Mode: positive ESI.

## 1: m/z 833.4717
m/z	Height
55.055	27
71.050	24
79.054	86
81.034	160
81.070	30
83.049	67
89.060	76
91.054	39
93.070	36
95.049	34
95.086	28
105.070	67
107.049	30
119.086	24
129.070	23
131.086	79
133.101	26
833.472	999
Tentatively OCCOCCOCCOCCOCCOCCOCCOCCOCCOCCOCCOCCOCCOCCOCCOCCOCCOCCO (C36H74O19, [M+Na]+). Likely class: Organooxygen compounds. This ion alone may not settle the call. Estimated probability 0.64. Observed at 204 s.
Annotated peaks: 833.472 C36H74NaO19+ (precursor); 131.086 C10H11+; 129.070 C10H9+; 119.086 C9H11+; 107.049 C7H7O+; 105.070 C8H9+; 95.086 C7H11+; 95.049 C6H7O+; 93.070 C7H9+; 91.054 C7H7+; 89.060 C4H9O2+; 83.049 C5H7O+; 81.070 C6H9+; 81.034 C5H5O+; 79.054 C6H7+; 71.050 C4H7O+; 55.055 C4H7+

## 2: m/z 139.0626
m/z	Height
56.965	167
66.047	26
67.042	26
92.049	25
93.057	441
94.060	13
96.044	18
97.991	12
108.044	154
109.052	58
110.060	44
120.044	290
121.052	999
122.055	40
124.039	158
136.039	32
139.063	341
Neutral losses: H2O to 121.052, CH2O2 to 93.057. Small ions: 124.039 C6H6NO2+, 108.044 C6H6NO+. No confident formula. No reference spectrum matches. Observed at 218 s.

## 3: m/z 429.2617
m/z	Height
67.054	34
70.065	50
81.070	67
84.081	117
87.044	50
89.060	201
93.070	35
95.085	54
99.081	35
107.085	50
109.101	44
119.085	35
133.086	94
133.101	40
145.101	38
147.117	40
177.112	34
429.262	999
Small ions: 147.117 C11H15+, 145.101 C11H13+, 119.085 C9H11+, 109.101 C8H13+, 107.085 C8H11+, 99.081 C6H11O+, 95.085 C7H11+, 93.070 C7H9+, 89.060 C4H9O2+, 87.044 C4H7O2+, 84.081 C5H10N+, 81.070 C6H9+, 70.065 C4H8N+, 67.054 C5H7+. Commonly read as 89.060 (polyethylene glycol unit), 84.081 (lysine or pipecolate immonium), 70.065 (proline immonium), though other structures fit. No confident formula. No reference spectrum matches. Observed at 241 s.

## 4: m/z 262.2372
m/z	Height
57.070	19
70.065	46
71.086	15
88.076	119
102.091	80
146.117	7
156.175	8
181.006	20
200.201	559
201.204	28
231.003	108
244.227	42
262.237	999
Likely 2-[2-(2-hydroxyethoxy)ethyl-octylamino]ethanol, CCCCCCCCN(CCO)CCOCCO (C14H31NO3, [M+H]+). Likely class: Organonitrogen compounds. Estimated probability 0.70. Observed at 219 s.
Annotated peaks: 262.237 C14H32NO3+ (precursor); 244.227 C14H30NO2+ loss of H2O; 200.201 C12H26NO+ (*CCN(CCO)CCCCCCCC); 102.091 C5H12NO+; 88.076 C4H10NO+; 70.065 C4H8N+
Chance of each structure for C14H31NO3 [M+H]+: 2-[2-(2-hydroxyethoxy)ethyl-octylamino]ethanol, CCCCCCCCN(CCO)CCOCCO (70%); other (30%)

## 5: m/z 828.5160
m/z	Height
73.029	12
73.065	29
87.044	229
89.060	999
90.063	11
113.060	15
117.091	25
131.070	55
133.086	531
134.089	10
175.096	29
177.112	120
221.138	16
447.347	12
Likely OCCOCCOCCOCCOCCOCCOCCOCCOCCOCCOCCOCCOCCOCCOCCOCCOCCOCCO (C36H74O19, [M+NH4]+). Likely class: Organooxygen compounds. Estimated probability 0.70. Observed at 204 s.
Annotated peaks: 177.112 C8H17O4+ (*CCOCCOCCOCCO); 131.070 C6H11O3+; 89.060 C4H9O2+ (*CCOCCO); 87.044 C4H7O2+
Chance of each structure for C36H74O19 [M+NH4]+: OCCOCCOCCOCCOCCOCCOCCOCCOCCOCCOCCOCCOCCOCCOCCOCCOCCOCCO (70%); other (30%)

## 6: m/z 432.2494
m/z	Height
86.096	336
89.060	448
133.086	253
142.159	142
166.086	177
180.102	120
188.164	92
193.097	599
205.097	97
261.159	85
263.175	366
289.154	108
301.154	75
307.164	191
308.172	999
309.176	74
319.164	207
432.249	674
Candidate ion formulas, none certain: C23H34N3O5+ 0.61. If right, neutral C23H33N3O5, [M+H]+. Under C23H34N3O5+: assigned ions: 319.164 C17H23N2O4+, 307.164 C16H23N2O4+, 301.154 C17H21N2O3+, 289.154 C16H21N2O3+, 263.175 C15H23N2O2+, 261.159 C15H21N2O2+, 205.097 C11H13N2O2+, 193.097 C10H13N2O2+, 188.164 C10H22NO2+, 180.102 C10H14NO2+, 166.086 C9H12NO2+, 142.159 C9H20N+, 86.096 C5H12N+. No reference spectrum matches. Observed at 215 s.

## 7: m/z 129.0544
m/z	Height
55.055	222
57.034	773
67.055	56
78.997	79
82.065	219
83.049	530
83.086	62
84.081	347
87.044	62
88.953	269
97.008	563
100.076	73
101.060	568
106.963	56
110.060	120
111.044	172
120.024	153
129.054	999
Neutral losses: H2O to 111.044, CO to 101.060, CH2O2 to 83.049, C2H2O3 to 55.055. Small ions: 111.044 C6H7O2+, 101.060 C5H9O2+, 87.044 C4H7O2+, 83.049 C5H7O+, 67.055 C5H7+, 57.034 C3H5O+, 55.055 C4H7+. No confident formula. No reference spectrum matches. Observed at 212 s.

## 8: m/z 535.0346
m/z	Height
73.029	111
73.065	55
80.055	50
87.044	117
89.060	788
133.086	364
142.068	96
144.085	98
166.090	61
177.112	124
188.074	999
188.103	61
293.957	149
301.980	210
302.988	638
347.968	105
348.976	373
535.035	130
Small ions: 89.060 C4H9O2+, 87.044 C4H7O2+, 73.065 C4H9O+, 73.029 C3H5O2+. Commonly read as 89.060 (polyethylene glycol unit), though other structures fit. No confident formula. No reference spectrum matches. Observed at 240 s.

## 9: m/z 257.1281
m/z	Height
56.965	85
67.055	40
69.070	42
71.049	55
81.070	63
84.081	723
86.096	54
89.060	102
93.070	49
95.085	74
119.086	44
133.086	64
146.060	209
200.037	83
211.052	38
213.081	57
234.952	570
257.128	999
Best ion formula, uncertain: C15H17N2O2+. Estimated probability 0.60. Observed at 205 s.
Annotated peaks: 257.128 C15H17N2O2+ (precursor); 146.060 C9H8NO+; 119.086 C9H11+; 95.085 C7H11+; 93.070 C7H9+; 86.096 C5H12N+; 84.081 C5H10N+; 81.070 C6H9+; 71.049 C4H7O+; 69.070 C5H9+; 67.055 C5H7+

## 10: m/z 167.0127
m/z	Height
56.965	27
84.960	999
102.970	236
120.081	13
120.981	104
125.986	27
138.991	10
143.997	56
Reads as inorganic or metal-containing ion. Estimated probability 0.80. Observed at 227 s.

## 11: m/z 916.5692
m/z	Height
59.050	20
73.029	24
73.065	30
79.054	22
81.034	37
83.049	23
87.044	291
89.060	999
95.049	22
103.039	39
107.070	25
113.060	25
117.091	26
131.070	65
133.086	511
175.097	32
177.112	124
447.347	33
Likely OCCOCCOCCOCCOCCOCCOCCOCCOCCOCCOCCOCCOCCOCCOCCOCCOCCOCCOCCOCCO (C40H82O21, [M+NH4]+). Estimated probability 0.76. Observed at 211 s.
Annotated peaks: 177.112 C8H17O4+ (*CCOCCOCCOCCO); 131.070 C6H11O3+; 89.060 C4H9O2+ (*CCOCCO); 87.044 C4H7O2+
Chance of each structure for C40H82O21 [M+NH4]+: OCCOCCOCCOCCOCCOCCOCCOCCOCCOCCOCCOCCOCCOCCOCCOCCOCCOCCOCCOCCO (76%); other (24%)

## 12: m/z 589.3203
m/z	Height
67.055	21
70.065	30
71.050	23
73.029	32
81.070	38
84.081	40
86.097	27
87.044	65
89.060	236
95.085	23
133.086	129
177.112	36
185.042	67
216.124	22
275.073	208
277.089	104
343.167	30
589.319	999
Small ions: 95.085 C7H11+, 89.060 C4H9O2+, 87.044 C4H7O2+, 86.097 C5H12N+, 84.081 C5H10N+, 81.070 C6H9+, 73.029 C3H5O2+, 71.050 C4H7O+, 70.065 C4H8N+, 67.055 C5H7+. Commonly read as 89.060 (polyethylene glycol unit), 84.081 (lysine or pipecolate immonium), though other structures fit. No confident formula. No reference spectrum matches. Observed at 237 s.

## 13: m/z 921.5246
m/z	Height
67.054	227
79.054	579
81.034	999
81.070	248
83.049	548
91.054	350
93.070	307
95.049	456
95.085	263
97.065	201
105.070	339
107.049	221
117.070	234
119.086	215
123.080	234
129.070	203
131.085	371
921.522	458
Tentatively OCCOCCOCCOCCOCCOCCOCCOCCOCCOCCOCCOCCOCCOCCOCCOCCOCCOCCOCCOCCO (C40H82O21, [M+Na]+). A better scan would help confirm this. Estimated probability 0.60. Observed at 211 s.
Annotated peaks: 921.522 C40H82NaO21+ (precursor); 131.085 C10H11+; 129.070 C10H9+; 123.080 C8H11O+; 119.086 C9H11+; 117.070 C9H9+; 107.049 C7H7O+; 105.070 C8H9+; 97.065 C6H9O+; 95.085 C7H11+; 95.049 C6H7O+; 93.070 C7H9+; 91.054 C7H7+; 83.049 C5H7O+; 81.070 C6H9+; 81.034 C5H5O+; 79.054 C6H7+; 67.054 C5H7+
Chance of each structure for C40H82O21 [M+Na]+: OCCOCCOCCOCCOCCOCCOCCOCCOCCOCCOCCOCCOCCOCCOCCOCCOCCOCCOCCOCCO (60%); other (40%)

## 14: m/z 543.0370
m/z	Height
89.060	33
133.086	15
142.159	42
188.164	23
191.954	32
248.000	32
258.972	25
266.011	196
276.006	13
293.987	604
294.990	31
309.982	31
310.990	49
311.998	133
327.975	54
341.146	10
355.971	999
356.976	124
Reads as inorganic or metal-containing ion. Estimated probability 0.80. Observed at 216 s.

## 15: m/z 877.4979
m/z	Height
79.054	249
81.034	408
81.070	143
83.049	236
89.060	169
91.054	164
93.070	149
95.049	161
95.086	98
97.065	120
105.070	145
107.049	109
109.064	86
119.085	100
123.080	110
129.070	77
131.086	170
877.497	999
Tentatively OCCOCCOCCOCCOCCOCCOCCOCCOCCOCCOCCOCCOCCOCCOCCOCCOCCOCCOCCO (C38H78O20, [M+Na]+). Likely class: Organooxygen compounds. This ion alone may not settle the call. Estimated probability 0.68. Observed at 207 s.
Annotated peaks: 877.497 C38H78NaO20+ (precursor); 131.086 C10H11+; 129.070 C10H9+; 123.080 C8H11O+; 119.085 C9H11+; 109.064 C7H9O+; 107.049 C7H7O+; 105.070 C8H9+; 97.065 C6H9O+; 95.086 C7H11+; 95.049 C6H7O+; 93.070 C7H9+; 91.054 C7H7+; 89.060 C4H9O2+; 83.049 C5H7O+; 81.070 C6H9+; 81.034 C5H5O+; 79.054 C6H7+

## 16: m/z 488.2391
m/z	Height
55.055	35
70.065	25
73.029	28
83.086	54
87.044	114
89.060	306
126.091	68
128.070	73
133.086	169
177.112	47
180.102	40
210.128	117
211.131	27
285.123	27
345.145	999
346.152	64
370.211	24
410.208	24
Small ions: 128.070 C6H10NO2+, 126.091 C7H12NO+, 89.060 C4H9O2+, 87.044 C4H7O2+, 83.086 C6H11+. Commonly read as 89.060 (polyethylene glycol unit), though other structures fit. Candidate ion formulas, none certain: C25H34N3O7+ 0.38. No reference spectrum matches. Observed at 228 s.

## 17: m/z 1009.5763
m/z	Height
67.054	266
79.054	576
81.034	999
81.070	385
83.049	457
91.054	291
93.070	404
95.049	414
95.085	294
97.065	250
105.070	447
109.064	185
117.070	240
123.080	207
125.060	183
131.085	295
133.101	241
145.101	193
Tentatively OCCOCCOCCOCCOCCOCCOCCOCCOCCOCCOCCOCCOCCOCCOCCOCCOCCOCCOCCOCCOCCOCCO (C44H90O23, [M+Na]+). This ion alone may not settle the call. Estimated probability 0.64. Observed at 217 s.
Annotated peaks: 145.101 C11H13+; 131.085 C10H11+; 125.060 C7H9O2+; 123.080 C8H11O+; 117.070 C9H9+; 109.064 C7H9O+; 105.070 C8H9+; 97.065 C6H9O+; 95.085 C7H11+; 95.049 C6H7O+; 93.070 C7H9+; 91.054 C7H7+; 83.049 C5H7O+; 81.070 C6H9+; 81.034 C5H5O+; 79.054 C6H7+; 67.054 C5H7+

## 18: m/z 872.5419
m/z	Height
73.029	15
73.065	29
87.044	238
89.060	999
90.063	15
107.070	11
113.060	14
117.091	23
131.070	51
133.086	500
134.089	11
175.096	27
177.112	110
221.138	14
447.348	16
Likely OCCOCCOCCOCCOCCOCCOCCOCCOCCOCCOCCOCCOCCOCCOCCOCCOCCOCCOCCO (C38H78O20, [M+NH4]+). Likely class: Organooxygen compounds. Estimated probability 0.73. Observed at 207 s.
Annotated peaks: 177.112 C8H17O4+ (*CCOCCOCCOCCO); 131.070 C6H11O3+; 89.060 C4H9O2+ (*CCOCCO); 87.044 C4H7O2+
Chance of each structure for C38H78O20 [M+NH4]+: OCCOCCOCCOCCOCCOCCOCCOCCOCCOCCOCCOCCOCCOCCOCCOCCOCCOCCOCCO (73%); other (27%)

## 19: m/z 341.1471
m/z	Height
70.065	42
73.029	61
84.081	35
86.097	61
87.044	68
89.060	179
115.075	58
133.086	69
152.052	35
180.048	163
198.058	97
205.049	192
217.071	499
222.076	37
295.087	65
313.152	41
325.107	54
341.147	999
Best ion formula, uncertain: C17H22N2NaO4+. Estimated probability 0.54. Observed at 211 s.
Annotated peaks: 341.147 C17H22N2NaO4+ (precursor); 313.152 C16H22N2NaO3+ loss of CO; 222.076 C11H12NO4+; 217.071 C10H12NNaO3+•; 205.049 C11H9O4+; 115.075 C6H11O2+; 87.044 C4H7O2+; 86.097 C5H12N+; 84.081 C5H10N+; 73.029 C3H5O2+; 70.065 C4H8N+

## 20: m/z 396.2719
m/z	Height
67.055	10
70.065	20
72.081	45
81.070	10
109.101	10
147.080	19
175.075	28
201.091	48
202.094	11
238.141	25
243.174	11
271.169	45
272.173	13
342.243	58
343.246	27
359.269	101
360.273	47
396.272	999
Best ion formula, uncertain: C22H38NO5+. This spectrum alone may not be enough to confirm it. Estimated probability 0.54. Observed at 234 s.
Annotated peaks: 396.272 C22H38NO5+ (precursor); 342.243 C22H32NO2+ loss of 3 H2O; 201.091 C13H13O2+; 175.075 C11H11O2+; 147.080 C10H11O+; 109.101 C8H13+; 81.070 C6H9+; 72.081 C4H10N+; 70.065 C4H8N+; 67.055 C5H7+

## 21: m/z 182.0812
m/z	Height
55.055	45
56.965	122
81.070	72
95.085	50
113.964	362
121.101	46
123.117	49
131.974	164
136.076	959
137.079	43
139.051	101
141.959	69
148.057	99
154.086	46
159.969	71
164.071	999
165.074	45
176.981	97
C9H12NO3+; most likely C9H11NO3 as [M+H]+. No structure assigned. Estimated probability 0.88. Observed at 205 s.
Annotated peaks: 164.071 C9H10NO2+ loss of H2O; 154.086 C8H12NO2+ loss of CO; 136.076 C8H10NO+ loss of CH2O2; 95.085 C7H11+ loss of C2HNO3; 81.070 C6H9+; 55.055 C4H7+

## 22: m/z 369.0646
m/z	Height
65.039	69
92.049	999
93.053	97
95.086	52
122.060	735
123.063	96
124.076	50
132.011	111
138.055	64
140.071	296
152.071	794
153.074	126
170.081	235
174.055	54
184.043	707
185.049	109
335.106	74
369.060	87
Small ions: 152.071 C8H10NO2+, 140.071 C7H10NO2+, 138.055 C7H8NO2+, 124.076 C7H10NO+, 122.060 C7H8NO+, 95.086 C7H11+, 92.049 C6H6N+, 65.039 C5H5+. Candidate ion formulas, none certain: C17H13N4O4S+ 0.47. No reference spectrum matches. Observed at 233 s.

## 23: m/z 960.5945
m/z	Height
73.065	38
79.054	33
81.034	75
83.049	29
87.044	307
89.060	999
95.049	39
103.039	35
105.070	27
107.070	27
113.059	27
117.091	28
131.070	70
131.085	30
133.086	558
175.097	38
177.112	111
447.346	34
Likely OCCOCCOCCOCCOCCOCCOCCOCCOCCOCCOCCOCCOCCOCCOCCOCCOCCOCCOCCOCCOCCO (C42H86O22, [M+NH4]+). A better scan would help confirm this. Estimated probability 0.71. Observed at 214 s.
Annotated peaks: 177.112 C8H17O4+ (*CCOCCOCCOCCO); 131.070 C6H11O3+; 89.060 C4H9O2+ (*CCOCCO); 87.044 C4H7O2+; 81.034 C5H5O+
Chance of each structure for C42H86O22 [M+NH4]+: OCCOCCOCCOCCOCCOCCOCCOCCOCCOCCOCCOCCOCCOCCOCCOCCOCCOCCOCCOCCOCCO (71%); other (29%)

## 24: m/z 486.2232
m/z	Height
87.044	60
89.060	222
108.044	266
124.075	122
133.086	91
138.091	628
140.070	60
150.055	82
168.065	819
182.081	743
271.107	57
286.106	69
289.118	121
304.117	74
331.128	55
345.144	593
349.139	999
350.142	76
Small ions: 168.065 C8H10NO3+, 140.070 C7H10NO2+, 138.091 C8H12NO+, 108.044 C6H6NO+, 89.060 C4H9O2+, 87.044 C4H7O2+. Commonly read as 89.060 (polyethylene glycol unit), though other structures fit. Candidate ion formulas, none certain: C25H32N3O7+ 0.37. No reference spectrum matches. Observed at 216 s.

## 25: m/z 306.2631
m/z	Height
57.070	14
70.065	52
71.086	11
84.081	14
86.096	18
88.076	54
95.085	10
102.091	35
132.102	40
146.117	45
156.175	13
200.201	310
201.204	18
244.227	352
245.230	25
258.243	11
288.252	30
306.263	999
Tentatively 2-[2-[2-(2-hydroxyethoxy)ethyl-octylamino]ethoxy]ethanol, CCCCCCCCN(CCOCCO)CCOCCO (C16H35NO4, [M+H]+). Estimated probability 0.58. Observed at 226 s.
Annotated peaks: 306.263 C16H36NO4+ (precursor); 288.252 C16H34NO3+ loss of H2O; 244.227 C14H30NO2+ loss of C2H6O2; 200.201 C12H26NO+; 146.117 C7H16NO2+; 132.102 C6H14NO2+; 102.091 C5H12NO+; 88.076 C4H10NO+; 86.096 C5H12N+; 70.065 C4H8N+; 57.070 C4H9+
Chance of each structure for C16H35NO4 [M+H]+: 2-[2-[2-(2-hydroxyethoxy)ethyl-octylamino]ethoxy]ethanol, CCCCCCCCN(CCOCCO)CCOCCO (58%); other (42%)

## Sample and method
Sample origin: Homo sapiens
Acquired on: Q Exactive
Study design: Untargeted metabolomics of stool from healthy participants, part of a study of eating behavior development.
Sample: clinical group: healthy; method: C18 RP-UHPLC, Q Exactive, positive mode; material: stool; extract: ethanol-water (9:1)
Data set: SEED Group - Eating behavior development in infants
Tags: Metabolomics
